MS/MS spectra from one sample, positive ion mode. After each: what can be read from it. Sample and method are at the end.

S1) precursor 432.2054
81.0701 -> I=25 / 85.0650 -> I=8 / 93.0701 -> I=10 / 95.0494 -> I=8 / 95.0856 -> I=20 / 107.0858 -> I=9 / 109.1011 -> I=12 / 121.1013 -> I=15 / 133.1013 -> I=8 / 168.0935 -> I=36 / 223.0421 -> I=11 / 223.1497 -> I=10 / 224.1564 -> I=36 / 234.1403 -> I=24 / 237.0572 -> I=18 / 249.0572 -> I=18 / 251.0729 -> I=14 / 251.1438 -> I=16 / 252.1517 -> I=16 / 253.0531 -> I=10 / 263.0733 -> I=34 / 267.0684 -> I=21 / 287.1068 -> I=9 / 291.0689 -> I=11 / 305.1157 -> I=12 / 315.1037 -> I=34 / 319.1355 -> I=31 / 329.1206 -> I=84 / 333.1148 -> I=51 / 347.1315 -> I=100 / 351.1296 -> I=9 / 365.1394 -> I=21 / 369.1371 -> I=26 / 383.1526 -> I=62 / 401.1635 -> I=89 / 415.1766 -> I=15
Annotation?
By mass alone: 133.1013 C10H13+, 121.1013 C9H13+, 109.1011 C8H13+, 107.0858 C8H11+, 95.0856 C7H11+, 95.0494 C6H7O+, 93.0701 C7H9+, 85.0650 C5H9O+, 81.0701 C6H9+. No confident formula. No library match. Retention 480 s.

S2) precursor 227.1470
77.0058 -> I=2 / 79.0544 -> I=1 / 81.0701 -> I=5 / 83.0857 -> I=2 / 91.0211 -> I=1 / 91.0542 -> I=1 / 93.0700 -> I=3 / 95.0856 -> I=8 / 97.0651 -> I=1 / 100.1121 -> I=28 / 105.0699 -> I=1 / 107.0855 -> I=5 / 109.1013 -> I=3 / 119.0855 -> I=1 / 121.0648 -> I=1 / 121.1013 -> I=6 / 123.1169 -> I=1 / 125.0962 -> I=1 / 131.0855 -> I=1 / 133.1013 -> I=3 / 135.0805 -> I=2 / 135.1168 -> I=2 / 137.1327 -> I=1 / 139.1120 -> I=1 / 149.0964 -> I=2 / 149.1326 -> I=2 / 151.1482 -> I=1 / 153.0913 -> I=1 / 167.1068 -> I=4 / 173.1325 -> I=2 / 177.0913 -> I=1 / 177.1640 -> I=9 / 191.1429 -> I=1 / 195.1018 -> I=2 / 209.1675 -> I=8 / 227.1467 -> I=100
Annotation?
By mass alone: 151.1482 C11H19+, 149.1326 C11H17+, 135.1168 C10H15+, 121.1013 C9H13+, 109.1013 C8H13+, 107.0855 C8H11+, 100.1121 C6H14N+, 95.0856 C7H11+, 93.0700 C7H9+, 83.0857 C6H11+, 81.0701 C6H9+. No confident formula. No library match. Retention 490 s.

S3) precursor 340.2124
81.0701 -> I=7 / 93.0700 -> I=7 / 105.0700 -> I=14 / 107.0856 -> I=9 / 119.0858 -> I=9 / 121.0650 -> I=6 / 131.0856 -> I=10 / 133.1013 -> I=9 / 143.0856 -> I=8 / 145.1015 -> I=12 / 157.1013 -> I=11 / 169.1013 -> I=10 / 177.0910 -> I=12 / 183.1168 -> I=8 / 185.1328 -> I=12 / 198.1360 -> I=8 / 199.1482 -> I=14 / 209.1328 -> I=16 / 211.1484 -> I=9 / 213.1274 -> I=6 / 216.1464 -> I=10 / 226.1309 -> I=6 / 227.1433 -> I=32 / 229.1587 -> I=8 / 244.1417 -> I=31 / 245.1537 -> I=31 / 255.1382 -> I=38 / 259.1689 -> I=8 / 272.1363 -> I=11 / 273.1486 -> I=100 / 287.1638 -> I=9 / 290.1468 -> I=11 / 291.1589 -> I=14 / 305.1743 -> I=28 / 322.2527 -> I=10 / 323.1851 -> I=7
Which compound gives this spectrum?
By mass alone: 145.1015 C11H13+, 133.1013 C10H13+, 131.0856 C10H11+, 121.0650 C8H9O+, 119.0858 C9H11+, 107.0856 C8H11+, 105.0700 C8H9+, 93.0700 C7H9+, 81.0701 C6H9+. No confident formula. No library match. Retention 506 s.

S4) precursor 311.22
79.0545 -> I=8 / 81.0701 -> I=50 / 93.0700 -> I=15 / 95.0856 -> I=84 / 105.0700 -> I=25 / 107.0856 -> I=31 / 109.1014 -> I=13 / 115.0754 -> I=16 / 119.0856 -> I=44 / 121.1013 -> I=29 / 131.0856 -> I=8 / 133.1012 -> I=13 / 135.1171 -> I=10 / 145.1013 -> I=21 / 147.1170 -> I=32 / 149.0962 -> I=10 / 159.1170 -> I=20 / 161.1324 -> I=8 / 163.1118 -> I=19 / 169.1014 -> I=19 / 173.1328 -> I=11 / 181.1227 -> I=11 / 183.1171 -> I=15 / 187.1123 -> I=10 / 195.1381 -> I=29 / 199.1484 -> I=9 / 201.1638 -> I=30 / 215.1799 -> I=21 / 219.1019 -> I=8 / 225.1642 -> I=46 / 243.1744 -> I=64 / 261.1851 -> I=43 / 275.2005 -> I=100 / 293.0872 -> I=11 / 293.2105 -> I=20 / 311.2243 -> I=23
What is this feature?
By mass alone: 163.1118 C11H15O+, 161.1324 C12H17+, 149.0962 C10H13O+, 147.1170 C11H15+, 135.1171 C10H15+, 133.1012 C10H13+, 121.1013 C9H13+, 119.0856 C9H11+, 115.0754 C6H11O2+, 109.1014 C8H13+, 107.0856 C8H11+, 105.0700 C8H9+, 95.0856 C7H11+, 93.0700 C7H9+, 81.0701 C6H9+, 79.0545 C6H7+. No confident formula. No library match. Retention 539 s.

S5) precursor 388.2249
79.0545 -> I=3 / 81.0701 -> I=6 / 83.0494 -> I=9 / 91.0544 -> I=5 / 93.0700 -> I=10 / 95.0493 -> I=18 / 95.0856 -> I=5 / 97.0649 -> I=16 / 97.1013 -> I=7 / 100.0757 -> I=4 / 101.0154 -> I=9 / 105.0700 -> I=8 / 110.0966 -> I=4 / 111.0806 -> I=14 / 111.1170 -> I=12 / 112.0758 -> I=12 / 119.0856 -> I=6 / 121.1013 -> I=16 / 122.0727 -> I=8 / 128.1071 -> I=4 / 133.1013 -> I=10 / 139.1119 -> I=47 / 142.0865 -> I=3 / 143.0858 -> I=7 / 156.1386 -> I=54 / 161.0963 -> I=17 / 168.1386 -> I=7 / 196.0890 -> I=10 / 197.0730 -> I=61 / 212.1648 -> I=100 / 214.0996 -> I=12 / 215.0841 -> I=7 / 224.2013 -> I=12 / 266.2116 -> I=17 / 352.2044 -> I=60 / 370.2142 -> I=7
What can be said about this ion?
By mass alone: 168.1386 C10H18NO+, 156.1386 C9H18NO+, 143.0858 C11H11+, 139.1119 C9H15O+, 133.1013 C10H13+, 121.1013 C9H13+, 119.0856 C9H11+, 112.0758 C6H10NO+, 111.1170 C8H15+, 111.0806 C7H11O+, 105.0700 C8H9+, 97.1013 C7H13+, 97.0649 C6H9O+, 95.0856 C7H11+, 95.0493 C6H7O+, 93.0700 C7H9+, 83.0494 C5H7O+, 81.0701 C6H9+. No confident formula. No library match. Retention 546 s.

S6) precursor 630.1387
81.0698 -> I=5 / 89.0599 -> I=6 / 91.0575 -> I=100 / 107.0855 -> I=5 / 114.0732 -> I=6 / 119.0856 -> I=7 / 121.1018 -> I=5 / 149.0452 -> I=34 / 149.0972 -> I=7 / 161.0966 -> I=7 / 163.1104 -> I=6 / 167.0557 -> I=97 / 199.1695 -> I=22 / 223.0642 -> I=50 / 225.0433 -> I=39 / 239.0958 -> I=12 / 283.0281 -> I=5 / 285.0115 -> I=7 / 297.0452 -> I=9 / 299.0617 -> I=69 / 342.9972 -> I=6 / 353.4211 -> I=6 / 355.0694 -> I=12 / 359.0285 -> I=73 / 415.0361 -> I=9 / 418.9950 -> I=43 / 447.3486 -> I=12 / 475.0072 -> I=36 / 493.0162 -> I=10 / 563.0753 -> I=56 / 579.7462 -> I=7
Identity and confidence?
Likely siloxane background ion. Retention 668 s.

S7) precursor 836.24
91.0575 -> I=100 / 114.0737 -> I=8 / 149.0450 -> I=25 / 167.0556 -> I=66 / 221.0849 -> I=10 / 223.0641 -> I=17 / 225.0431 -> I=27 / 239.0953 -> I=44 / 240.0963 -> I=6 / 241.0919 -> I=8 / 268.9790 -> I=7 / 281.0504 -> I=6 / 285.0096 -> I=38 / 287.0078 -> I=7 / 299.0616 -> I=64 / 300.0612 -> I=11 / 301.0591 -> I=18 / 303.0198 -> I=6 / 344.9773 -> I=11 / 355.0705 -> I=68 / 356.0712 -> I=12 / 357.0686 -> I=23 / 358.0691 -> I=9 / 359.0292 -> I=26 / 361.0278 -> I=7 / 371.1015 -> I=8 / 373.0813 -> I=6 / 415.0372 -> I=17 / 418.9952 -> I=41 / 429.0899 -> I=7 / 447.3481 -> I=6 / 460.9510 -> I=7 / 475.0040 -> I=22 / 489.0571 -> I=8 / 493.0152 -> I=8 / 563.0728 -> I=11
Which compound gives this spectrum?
Likely siloxane background ion. Retention 776 s.

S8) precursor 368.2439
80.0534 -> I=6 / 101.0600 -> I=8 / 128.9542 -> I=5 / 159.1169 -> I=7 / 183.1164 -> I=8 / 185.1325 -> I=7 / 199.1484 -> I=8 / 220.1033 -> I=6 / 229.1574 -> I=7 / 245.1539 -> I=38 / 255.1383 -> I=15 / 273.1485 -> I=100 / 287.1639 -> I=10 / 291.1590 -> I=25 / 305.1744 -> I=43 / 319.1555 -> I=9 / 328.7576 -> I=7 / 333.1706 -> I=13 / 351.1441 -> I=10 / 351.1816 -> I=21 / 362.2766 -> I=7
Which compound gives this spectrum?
By mass alone: 159.1169 C12H15+, 101.0600 C5H9O2+. No confident formula. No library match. Retention 806 s.

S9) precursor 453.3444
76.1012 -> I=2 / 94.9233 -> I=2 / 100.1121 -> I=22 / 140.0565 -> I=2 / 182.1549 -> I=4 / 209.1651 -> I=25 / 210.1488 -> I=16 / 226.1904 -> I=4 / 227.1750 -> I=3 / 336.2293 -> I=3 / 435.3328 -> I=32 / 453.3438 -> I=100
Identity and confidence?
By mass alone: 100.1121 C6H14N+. No confident formula. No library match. Retention 864 s.

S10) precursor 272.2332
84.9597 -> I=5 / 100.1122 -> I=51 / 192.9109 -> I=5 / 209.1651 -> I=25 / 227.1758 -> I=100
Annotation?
By mass alone: 100.1122 C6H14N+. No confident formula. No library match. Retention 884 s.

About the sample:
Source given for the study: environmental samples
Acquired on: Q Exactive
Setting: coral reef, Moorea
Extract: solid-phase extraction (PPL)
Material: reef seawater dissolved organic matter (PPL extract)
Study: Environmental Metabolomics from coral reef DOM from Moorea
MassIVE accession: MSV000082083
